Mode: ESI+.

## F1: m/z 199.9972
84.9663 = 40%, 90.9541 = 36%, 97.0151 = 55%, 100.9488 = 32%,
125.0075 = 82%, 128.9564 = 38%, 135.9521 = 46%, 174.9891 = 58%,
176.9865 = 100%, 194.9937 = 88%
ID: Reads as inorganic or metal-containing ion. tR 10.2 min.

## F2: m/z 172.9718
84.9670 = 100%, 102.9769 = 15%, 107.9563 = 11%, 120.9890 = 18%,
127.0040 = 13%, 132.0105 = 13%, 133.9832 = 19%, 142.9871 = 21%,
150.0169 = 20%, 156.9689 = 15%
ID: Reads as inorganic or metal-containing ion. A better scan would help confirm this. tR 10.2 min.

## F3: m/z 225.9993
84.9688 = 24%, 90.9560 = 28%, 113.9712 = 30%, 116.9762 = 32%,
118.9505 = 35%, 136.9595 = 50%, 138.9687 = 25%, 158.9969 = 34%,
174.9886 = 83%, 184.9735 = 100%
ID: Ranked ion formulas (unconfirmed): C9H8NO2S2+ 0.43. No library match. tR 10.2 min.

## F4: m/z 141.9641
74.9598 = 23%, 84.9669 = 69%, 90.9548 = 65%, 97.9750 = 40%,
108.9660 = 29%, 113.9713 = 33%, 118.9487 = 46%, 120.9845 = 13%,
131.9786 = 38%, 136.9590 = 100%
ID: Reads as inorganic or metal-containing ion. tR 10.2 min.

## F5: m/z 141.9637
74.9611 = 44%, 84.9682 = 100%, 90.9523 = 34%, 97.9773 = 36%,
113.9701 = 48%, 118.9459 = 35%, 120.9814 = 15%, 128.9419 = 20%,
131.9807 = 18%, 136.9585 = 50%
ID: Reads as inorganic or metal-containing ion. tR 10.2 min.

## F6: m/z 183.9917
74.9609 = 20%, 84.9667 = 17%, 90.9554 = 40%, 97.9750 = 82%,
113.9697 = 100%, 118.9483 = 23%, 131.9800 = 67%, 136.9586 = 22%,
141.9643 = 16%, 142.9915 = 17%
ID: Reads as inorganic or metal-containing ion. tR 10.3 min.

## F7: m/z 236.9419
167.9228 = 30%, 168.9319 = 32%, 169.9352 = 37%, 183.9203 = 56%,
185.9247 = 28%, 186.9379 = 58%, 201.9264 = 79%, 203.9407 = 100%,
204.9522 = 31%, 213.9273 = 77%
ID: Reads as inorganic or metal-containing ion. A better scan would help confirm this. tR 10.3 min.

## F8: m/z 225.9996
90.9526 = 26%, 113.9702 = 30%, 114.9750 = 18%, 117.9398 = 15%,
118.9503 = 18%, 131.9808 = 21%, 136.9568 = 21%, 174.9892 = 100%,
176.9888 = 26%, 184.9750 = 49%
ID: Ranked ion formulas (unconfirmed): C9H8NO2S2+ 0.11. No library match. tR 10.3 min.

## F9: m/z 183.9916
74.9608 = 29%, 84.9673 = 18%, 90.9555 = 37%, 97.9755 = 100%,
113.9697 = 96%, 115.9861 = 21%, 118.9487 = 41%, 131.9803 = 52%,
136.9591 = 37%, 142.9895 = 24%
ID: Reads as inorganic or metal-containing ion. tR 10.3 min.

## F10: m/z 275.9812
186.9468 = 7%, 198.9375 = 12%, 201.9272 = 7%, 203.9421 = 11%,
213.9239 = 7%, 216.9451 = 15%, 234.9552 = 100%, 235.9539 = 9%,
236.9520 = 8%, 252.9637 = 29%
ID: Reads as inorganic or metal-containing ion. tR 10.3 min.

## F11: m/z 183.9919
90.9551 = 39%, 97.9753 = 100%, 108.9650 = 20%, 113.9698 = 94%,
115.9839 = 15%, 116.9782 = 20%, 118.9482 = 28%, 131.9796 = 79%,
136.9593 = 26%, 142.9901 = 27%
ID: Reads as inorganic or metal-containing ion. tR 10.3 min.

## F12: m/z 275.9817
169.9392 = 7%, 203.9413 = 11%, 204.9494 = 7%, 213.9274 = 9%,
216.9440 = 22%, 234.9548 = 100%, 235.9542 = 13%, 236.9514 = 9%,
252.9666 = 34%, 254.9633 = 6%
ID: Reads as inorganic or metal-containing ion. tR 10.3 min.

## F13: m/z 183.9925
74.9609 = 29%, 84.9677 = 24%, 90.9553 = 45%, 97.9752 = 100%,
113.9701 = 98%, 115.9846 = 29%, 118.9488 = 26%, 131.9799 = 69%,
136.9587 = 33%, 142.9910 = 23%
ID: Reads as inorganic or metal-containing ion. tR 10.3 min.

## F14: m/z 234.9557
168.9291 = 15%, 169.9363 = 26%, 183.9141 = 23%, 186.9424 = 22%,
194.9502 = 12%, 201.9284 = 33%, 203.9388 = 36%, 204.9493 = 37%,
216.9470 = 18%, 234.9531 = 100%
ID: Mass differences fit H2O to 216.9470. No formula scored well. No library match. tR 10.3 min.

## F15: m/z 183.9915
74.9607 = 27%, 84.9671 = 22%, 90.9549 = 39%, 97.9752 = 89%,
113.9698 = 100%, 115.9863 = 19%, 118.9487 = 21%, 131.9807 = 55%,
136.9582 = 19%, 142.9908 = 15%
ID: Reads as inorganic or metal-containing ion. tR 10.4 min.

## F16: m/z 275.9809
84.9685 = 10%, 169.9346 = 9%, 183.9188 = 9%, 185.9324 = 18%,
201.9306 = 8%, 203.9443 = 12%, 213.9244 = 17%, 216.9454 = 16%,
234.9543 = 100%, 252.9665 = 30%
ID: Reads as inorganic or metal-containing ion. A better scan would help confirm this. tR 10.4 min.

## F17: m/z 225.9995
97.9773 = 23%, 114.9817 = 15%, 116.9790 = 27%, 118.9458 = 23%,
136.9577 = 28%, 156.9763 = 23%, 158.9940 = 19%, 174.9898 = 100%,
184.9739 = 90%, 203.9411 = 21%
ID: Ranked ion formulas (unconfirmed): C6H4ClF3N3O+ 0.19. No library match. tR 10.4 min.

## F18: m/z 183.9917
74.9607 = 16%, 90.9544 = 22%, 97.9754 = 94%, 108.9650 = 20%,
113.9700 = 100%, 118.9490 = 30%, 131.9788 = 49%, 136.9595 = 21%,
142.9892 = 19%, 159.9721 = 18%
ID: Reads as inorganic or metal-containing ion. tR 10.4 min.

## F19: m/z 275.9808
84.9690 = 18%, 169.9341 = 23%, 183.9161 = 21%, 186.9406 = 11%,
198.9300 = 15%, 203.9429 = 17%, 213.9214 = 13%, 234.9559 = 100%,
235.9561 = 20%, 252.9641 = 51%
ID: Reads as inorganic or metal-containing ion. A better scan would help confirm this. tR 10.4 min.

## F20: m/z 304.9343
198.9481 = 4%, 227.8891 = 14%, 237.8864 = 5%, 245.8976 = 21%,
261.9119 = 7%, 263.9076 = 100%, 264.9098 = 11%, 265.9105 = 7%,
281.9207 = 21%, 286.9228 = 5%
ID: Reads as inorganic or metal-containing ion. tR 10.4 min.

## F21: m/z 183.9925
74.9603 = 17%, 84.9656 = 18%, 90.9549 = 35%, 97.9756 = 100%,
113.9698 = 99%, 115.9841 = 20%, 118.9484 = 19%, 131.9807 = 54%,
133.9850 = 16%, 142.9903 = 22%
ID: Reads as inorganic or metal-containing ion. tR 10.4 min.

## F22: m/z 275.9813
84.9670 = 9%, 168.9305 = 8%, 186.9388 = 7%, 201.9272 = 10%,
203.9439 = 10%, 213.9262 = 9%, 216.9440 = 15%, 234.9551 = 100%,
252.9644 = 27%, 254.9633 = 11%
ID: Reads as inorganic or metal-containing ion. tR 10.4 min.

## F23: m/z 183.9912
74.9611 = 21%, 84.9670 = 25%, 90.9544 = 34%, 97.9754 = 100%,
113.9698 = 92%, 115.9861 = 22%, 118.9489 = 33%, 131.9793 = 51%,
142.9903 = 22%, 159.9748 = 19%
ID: Reads as inorganic or metal-containing ion. tR 10.4 min.

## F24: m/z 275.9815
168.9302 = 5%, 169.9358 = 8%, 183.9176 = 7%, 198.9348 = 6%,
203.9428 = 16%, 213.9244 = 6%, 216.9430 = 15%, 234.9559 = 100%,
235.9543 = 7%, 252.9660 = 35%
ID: Reads as inorganic or metal-containing ion. tR 10.4 min.

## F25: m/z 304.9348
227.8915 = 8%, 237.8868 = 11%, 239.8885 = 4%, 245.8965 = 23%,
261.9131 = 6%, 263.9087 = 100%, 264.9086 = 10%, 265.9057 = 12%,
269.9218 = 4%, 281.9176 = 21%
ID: Reads as inorganic or metal-containing ion. tR 10.4 min.

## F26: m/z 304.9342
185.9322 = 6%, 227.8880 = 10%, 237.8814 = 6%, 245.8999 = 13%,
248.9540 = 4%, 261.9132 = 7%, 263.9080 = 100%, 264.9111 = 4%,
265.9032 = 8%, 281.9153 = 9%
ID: Reads as inorganic or metal-containing ion. tR 10.4 min.

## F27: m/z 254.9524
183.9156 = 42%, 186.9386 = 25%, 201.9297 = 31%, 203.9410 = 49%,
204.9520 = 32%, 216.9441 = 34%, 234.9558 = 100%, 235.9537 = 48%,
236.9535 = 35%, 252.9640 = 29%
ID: Reads as inorganic or metal-containing ion. A better scan would help confirm this. tR 10.5 min.

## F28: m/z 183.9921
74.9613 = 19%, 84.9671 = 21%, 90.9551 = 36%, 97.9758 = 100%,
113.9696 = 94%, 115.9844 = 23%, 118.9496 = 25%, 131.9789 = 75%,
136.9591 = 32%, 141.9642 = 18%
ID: Reads as inorganic or metal-containing ion. tR 10.5 min.

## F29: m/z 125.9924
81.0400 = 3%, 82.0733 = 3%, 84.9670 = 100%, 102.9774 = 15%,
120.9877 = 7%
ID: Reads as inorganic or metal-containing ion. tR 10.5 min.

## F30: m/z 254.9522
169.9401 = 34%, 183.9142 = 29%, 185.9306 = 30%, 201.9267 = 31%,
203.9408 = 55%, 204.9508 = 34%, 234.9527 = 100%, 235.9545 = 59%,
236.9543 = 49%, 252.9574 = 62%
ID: Reads as inorganic or metal-containing ion. tR 10.5 min.

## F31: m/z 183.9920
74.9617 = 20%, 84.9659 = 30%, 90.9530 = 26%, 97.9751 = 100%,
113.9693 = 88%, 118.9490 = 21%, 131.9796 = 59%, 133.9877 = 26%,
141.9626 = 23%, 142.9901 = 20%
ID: Reads as inorganic or metal-containing ion. tR 10.5 min.

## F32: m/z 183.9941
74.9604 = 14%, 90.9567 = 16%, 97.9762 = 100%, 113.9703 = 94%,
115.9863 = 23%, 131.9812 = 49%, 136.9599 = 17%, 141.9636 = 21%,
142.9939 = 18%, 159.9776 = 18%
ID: Reads as inorganic or metal-containing ion. tR 10.5 min.

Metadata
MS platform: impact
Method: organic extract, LC-MS positive
Run type: pooled QC
Dataset: Leishmania major ear infection Apr 2017
MassIVE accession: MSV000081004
